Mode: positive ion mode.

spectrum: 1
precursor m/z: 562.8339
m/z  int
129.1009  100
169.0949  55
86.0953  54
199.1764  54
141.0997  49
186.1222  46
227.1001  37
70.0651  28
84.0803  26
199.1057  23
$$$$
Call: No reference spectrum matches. No confident formula. By mass alone: 86.0953 C5H12N+, 84.0803 C5H10N+, 70.0651 C4H8N+. Commonly read as 86.0953 (leucine or isoleucine immonium), 84.0803 (lysine or pipecolate immonium), 70.0651 (proline immonium), though other structures fit. RT 4.2 min.

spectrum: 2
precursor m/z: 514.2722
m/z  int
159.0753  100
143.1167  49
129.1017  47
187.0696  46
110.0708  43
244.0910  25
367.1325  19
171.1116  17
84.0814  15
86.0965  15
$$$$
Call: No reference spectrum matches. No confident formula. By mass alone: 86.0965 C5H12N+, 84.0814 C5H10N+. Commonly read as 86.0965 (leucine or isoleucine immonium), 84.0814 (lysine or pipecolate immonium), though other structures fit. RT 4.1 min.

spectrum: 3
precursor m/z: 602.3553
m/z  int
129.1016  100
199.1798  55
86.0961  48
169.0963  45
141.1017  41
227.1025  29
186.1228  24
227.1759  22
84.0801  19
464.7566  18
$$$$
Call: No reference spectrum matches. No confident formula. By mass alone: 86.0961 C5H12N+, 84.0801 C5H10N+. Commonly read as 86.0961 (leucine or isoleucine immonium), 84.0801 (lysine or pipecolate immonium), though other structures fit. RT 4.1 min.

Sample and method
Source given for the study: food metagenome
Instrument: maXis
Preparation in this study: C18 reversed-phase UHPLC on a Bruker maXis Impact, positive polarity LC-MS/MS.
Material: boneless chuck roast
Method: maXis Impact C18 RP-UHPLC positive mode
Setting: food
Project: GFOP CMI workshop test data
